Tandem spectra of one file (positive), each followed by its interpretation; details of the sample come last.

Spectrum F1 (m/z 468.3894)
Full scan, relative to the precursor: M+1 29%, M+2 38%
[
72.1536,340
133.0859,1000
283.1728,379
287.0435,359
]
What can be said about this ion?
C24H54NO7+; most likely C24H50O7 as [M+NH4]+. No structure assigned. RT 11.2 min. Energy setting: 30.

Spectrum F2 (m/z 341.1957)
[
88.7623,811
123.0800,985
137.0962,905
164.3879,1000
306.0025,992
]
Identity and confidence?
Tentative composition C18H29O6+. This scan alone may not settle the call. Much of the strong signal is not assigned to this ion. The spectrum may be mixed. RT 11.2 min. Energy setting: 30.

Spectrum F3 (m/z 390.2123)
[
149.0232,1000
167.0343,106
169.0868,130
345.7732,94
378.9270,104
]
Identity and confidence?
Main product ions: 167.0343 C8H7O4+, 149.0232 C8H5O3+. Tentative composition C18H32NO8+. The spectrum may be mixed. RT 11.2 min. Energy setting: 30.

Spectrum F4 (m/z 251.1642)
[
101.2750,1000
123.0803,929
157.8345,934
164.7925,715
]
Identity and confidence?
Tentative composition C15H23O3+. This scan alone may not settle the call. Much of the strong signal is not assigned to this ion. The spectrum may be mixed. RT 11.2 min. Energy setting: 30.

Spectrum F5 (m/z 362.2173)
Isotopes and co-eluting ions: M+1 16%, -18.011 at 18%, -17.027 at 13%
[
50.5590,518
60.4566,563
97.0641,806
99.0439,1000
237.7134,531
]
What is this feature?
Tentative composition C17H32NO7+. This scan alone may not settle the call. RT 11.3 min. Energy setting: 30.

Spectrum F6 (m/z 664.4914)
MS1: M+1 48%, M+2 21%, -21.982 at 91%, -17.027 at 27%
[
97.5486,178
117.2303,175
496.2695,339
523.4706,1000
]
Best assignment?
Mass differences fit C2H8NO4P to 523.4706. Ion formula C35H71NO8P+; adduct and structure open. Class: Glycerophospholipids. RT 11.3 min. Energy setting: 30.

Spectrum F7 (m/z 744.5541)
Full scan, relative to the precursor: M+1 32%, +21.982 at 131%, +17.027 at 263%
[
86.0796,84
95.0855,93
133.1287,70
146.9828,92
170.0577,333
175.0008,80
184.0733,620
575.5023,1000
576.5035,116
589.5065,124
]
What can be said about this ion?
C41H79NO8P+; most likely C41H78NO8P as [M+H]+. No structure assigned. Class: Glycerophospholipids. RT 11.3 min. Energy setting: 30.
Chance of each structure for C41H78NO8P [M+H]+: CCCCCC=CCC=CCCCCCCCC(=O)OC(COC(=O)CCCCCCCCCCCCCCC)COP(=O)(O)OCCN(C)C: 0.19; CCCCCC=CCC=CCCCCCCCC(=O)OCC(COP(=O)(O)OCCN(C)C)OC(=O)CCCCCCCCCCCCCCC: 0.18; CCCCC=CCCCCCCCC(=O)OCC(COP(=O)(O)OCCN(C)C)OC(=O)CCCCCCCCCC=CCCCCCCCC: 0.05; none of these: 0.58

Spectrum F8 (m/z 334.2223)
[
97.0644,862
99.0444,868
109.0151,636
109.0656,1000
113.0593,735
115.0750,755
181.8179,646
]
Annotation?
Tentative composition C16H32NO6+. The spectrum may be mixed. RT 11.3 min. Energy setting: 30.

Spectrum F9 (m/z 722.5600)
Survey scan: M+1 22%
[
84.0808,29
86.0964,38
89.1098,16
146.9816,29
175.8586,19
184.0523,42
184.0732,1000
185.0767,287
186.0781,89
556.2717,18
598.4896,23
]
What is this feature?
[M+H]+ of PC 31:0, C39H78NO8P. What was isolated is the M+2 isotope of that ion. RT 11.3 min. Energy setting: 30.

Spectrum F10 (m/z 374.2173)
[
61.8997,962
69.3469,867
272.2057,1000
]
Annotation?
Tentative composition C18H32NO7+. This scan alone may not settle the call. Much of the strong signal is not assigned to this ion. The spectrum may be mixed. RT 11.3 min. Energy setting: 30.

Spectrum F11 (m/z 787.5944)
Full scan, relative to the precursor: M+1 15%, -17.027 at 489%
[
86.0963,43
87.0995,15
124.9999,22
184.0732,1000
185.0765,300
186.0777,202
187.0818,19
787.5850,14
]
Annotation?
Tentative composition C43H84N2O8P+. This ion alone may not settle the call. RT 11.3 min. Energy setting: 30.

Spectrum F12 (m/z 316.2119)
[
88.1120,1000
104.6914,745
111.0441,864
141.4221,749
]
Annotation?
Tentative composition C16H30NO5+. This scan alone may not settle the call. The spectrum may be mixed. RT 11.3 min. Energy setting: 30.

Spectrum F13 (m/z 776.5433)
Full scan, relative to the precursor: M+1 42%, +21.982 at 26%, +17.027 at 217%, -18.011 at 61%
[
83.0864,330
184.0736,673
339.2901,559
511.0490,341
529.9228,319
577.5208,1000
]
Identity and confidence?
C41H79NO10P+; most likely C41H78NO10P as [M+H]+. No structure assigned. RT 11.3 min. Energy setting: 30.

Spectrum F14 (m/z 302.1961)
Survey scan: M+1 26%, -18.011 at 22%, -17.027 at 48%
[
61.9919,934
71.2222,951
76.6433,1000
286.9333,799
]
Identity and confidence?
Tentative composition C15H28NO5+. This scan alone may not settle the call. Much of the strong signal is not assigned to this ion. RT 11.3 min. Energy setting: 30.

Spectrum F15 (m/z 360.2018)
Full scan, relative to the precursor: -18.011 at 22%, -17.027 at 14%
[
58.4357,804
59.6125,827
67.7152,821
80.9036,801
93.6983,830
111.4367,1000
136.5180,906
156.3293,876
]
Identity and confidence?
Tentative composition C17H30NO7+. This ion alone may not settle the call. Much of the strong signal is not assigned to this ion. RT 11.3 min. Energy setting: 30.

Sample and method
Source: Caenorhabditis elegans
MS platform: Thermo Orbitrap ID-X Tribrid
Genotype: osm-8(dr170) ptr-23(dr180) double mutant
Material: whole worms (day 1 adults)
Medium: NGM plates with OP50, 51 mM NaCl
Time: day 1 adult
Method: positive mode lipidomics, C18
Sample: sample source: C.Elegans tissue
Project: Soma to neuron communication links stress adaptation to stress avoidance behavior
